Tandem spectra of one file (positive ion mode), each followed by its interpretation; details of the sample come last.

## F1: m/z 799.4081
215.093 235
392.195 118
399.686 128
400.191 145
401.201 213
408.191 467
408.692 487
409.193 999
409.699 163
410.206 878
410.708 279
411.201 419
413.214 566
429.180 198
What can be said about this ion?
Ion formula probably C38H64NaO16+. A better scan would help confirm this. Estimated probability 0.71. tR 238 s.
Peak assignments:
- 413.214 = C19H34NaO8+

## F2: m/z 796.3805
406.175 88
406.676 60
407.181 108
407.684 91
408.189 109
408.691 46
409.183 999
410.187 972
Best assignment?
Ion formula probably C38H60NaO16+. The selected precursor is its M+1 isotope peak. Estimated probability 0.62. tR 237 s.

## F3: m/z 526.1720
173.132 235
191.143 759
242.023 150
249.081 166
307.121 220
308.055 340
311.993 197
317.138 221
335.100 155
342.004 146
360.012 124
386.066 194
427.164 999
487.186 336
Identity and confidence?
Fragments with one fitting formula: 173.132 C13H17+. No confident formula. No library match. tR 226 s.

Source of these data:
Organism or sample type: Anemone
Acquired on: Orbitrap Fusion
Study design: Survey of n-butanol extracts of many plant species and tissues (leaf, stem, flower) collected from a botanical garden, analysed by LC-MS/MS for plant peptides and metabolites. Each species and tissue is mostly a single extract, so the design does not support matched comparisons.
Material: leaf
Setting: botanical garden, adult live plants
Title: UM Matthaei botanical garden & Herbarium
